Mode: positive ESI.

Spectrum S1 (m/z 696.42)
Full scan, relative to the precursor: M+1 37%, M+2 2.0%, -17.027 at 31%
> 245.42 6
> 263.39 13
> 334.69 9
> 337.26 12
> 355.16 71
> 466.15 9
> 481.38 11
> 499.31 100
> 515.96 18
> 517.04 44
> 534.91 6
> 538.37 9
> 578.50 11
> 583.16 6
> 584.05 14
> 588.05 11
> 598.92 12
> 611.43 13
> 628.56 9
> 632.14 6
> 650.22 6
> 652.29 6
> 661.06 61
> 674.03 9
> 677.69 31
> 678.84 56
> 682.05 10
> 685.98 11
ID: Best ion formula, uncertain: C37H59N3NaO8+. The call may need more than this one scan. tR 43.6 min. Collision energy 35.

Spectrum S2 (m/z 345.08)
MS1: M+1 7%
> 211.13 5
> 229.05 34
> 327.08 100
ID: Best ion formula, uncertain: C12H18NaO10+. The call may need more than this one scan. tR 7.3 min. Collision energy 35.

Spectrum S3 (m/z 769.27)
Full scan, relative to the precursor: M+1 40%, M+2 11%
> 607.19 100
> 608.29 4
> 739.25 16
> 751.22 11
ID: Best ion formula, uncertain: C37H46NaO16+. The call may need more than this one scan. tR 34.0 min. Collision energy 35.

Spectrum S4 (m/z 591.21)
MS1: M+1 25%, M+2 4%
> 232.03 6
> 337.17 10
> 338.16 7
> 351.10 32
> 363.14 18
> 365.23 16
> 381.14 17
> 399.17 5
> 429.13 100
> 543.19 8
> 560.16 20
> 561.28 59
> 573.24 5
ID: Best ion formula, uncertain: C27H36NaO13+. The call may need more than this one scan. tR 28.6 min. Collision energy 35.

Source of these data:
Study organism: Hevea brasiliensis
Mass spectrometer: LTQ-FT (Thermo Fisher Scientific)
Sample: tissue: leaf; organism: Hevea brasiliensis; isolate: KDRI2022_MSR1_SSP002
Dataset: Hevea brasiliensis leaf metabolite analysis
